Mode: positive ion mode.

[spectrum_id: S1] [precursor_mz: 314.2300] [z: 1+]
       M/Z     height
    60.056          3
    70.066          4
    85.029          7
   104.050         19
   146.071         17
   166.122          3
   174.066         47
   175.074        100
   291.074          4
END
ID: Best ion formula, uncertain: C17H32NO4+. This scan alone may not settle the call. Some main peaks are unassigned, so the spectrum may be mixed. It comes off at 281 s.

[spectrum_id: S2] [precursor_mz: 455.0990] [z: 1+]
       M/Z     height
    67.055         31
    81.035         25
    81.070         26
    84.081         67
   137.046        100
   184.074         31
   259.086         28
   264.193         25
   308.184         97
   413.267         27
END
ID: By mass alone: 84.081 C5H10N+, 81.070 C6H9+, 81.035 C5H5O+, 67.055 C5H7+. Commonly read as 84.081 (lysine or pipecolate immonium), though other structures fit. It comes off at 281 s.

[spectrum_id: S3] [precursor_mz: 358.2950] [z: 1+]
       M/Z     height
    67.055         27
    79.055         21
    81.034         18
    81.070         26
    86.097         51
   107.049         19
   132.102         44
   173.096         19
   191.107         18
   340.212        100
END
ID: Best ion formula, uncertain: C20H40NO4+. This scan alone may not settle the call. It comes off at 280 s.
Peaks: m/z 67.055 C5H7+; m/z 79.055 C6H7+; m/z 81.034 C5H5O+; m/z 81.070 C6H9+; m/z 86.097 C5H12N+; m/z 107.049 C7H7O+; m/z 132.102 C6H14NO2+; m/z 173.096 C12H13O+; m/z 191.107 C12H15O2+

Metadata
Species: Papio
Acquired on: Q Exactive
Preparation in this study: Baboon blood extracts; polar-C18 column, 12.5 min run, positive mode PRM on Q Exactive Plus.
Material: blood
Method: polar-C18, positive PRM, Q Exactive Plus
Dataset: Massive UTEP BB Pos PRM 04192019
